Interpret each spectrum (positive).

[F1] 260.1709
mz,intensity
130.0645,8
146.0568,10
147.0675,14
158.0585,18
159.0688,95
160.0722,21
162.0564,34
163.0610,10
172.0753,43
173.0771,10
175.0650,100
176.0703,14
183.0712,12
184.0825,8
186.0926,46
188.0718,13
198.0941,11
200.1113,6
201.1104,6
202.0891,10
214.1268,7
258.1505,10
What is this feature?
Probably not a sample metabolite as such: calcium adduct ion, CaC15H26N+. (p = 0.82). Elutes at 3.4 min.

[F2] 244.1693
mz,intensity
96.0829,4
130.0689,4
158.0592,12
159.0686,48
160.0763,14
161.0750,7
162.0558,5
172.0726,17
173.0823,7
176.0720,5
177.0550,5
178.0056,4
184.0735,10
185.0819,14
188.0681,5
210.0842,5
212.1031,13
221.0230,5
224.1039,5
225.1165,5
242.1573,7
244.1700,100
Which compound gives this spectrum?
C16H22NO+; most likely C16H21NO as [M+H]+. No structure assigned. Elutes at 3.4 min.

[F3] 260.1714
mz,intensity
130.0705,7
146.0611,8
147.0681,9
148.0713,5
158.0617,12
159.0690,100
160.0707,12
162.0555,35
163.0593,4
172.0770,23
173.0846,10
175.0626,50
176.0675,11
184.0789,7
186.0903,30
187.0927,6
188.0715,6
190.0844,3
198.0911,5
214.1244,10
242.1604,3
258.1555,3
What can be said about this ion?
Probably not a sample metabolite as such: calcium adduct ion, CaC15H26N+. (p = 0.82). Elutes at 3.5 min.

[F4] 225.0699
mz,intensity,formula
120.0443,8,C7H6NO+ (loss of C6H3NO)
132.0485,8,
145.0312,8,
153.0452,6,
170.0631,12,
171.0610,6,
178.0374,12,
179.0617,100,C12H7N2+ (loss of CH2O2)
180.0622,10,
181.0720,10,
182.0769,7,
197.0712,13,C12H9N2O+ (loss of CO)
207.0579,20,
208.0976,5,
225.0672,13,precursor
Best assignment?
[M+H]+ of C13H8N2O2; best candidate, uncertain: phenazine-1-carboxylic acid, O=C(O)c1cccc2nc3ccccc3nc12. (p = 0.63). Elutes at 3.3 min.
Structure candidates for C13H8N2O2 [M+H]+, most likely first: phenazine-1-carboxylic acid, O=C(O)c1cccc2nc3ccccc3nc12, p=0.63; something else, p=0.37

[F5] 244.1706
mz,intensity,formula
120.0444,5,C7H6NO+ (loss of C9H16)
130.0679,8,
146.0540,5,
154.9039,5,
156.0882,5,
159.0680,46,
160.0629,4,
172.0752,35,C11H10NO+ (loss of C5H12)
173.0827,7,
175.0961,5,
184.0835,10,
185.0763,15,
189.0839,4,
196.0758,4,
201.1104,5,
210.0940,6,
239.1779,5,
242.1486,6,
244.1698,100,precursor
What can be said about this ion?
C16H22NO+; most likely C16H21NO as [M+H]+. No structure assigned. (p = 0.87). Elutes at 3.4 min.
Structure candidates for C16H21NO [M+H]+, most likely first: 2-(5-methylhexyl)-1H-quinolin-4-one, CC(C)CCCCc1cc(=O)c2ccccc2[nH]1, p=0.16; HHQ, CCCCCCCc1cc(=O)c2ccccc2[nH]1, p=0.12; something else, p=0.72

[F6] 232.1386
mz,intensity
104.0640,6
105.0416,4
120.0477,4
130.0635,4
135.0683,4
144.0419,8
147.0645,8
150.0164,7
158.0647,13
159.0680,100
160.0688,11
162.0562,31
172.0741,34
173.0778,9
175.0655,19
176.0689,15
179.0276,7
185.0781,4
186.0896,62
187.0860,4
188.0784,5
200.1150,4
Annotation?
Probably not a sample metabolite as such: calcium adduct ion, CaC13H22N+. A better scan would help confirm this. (p = 0.67). Elutes at 3.4 min.

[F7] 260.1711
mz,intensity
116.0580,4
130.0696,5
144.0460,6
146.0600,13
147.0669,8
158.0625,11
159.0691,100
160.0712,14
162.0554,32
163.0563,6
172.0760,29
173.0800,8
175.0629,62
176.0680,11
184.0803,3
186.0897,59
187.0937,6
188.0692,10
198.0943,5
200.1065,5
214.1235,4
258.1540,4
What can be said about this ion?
Probably not a sample metabolite as such: calcium adduct ion, CaC15H26N+. (p = 0.82). Elutes at 3.5 min.

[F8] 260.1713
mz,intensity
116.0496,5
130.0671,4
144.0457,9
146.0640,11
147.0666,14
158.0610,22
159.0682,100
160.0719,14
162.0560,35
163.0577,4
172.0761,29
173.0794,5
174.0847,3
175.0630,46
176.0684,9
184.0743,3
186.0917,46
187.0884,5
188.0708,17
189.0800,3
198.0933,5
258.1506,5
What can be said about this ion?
Probably not a sample metabolite as such: calcium adduct ion, CaC15H26N+. (p = 0.82). Elutes at 3.5 min.

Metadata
Organism: Pseudomonas aeruginosa
MS platform: microTOF LC
Extract: ethyl acetate/methanol
Genotype: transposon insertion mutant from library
Strain: PA14
Title: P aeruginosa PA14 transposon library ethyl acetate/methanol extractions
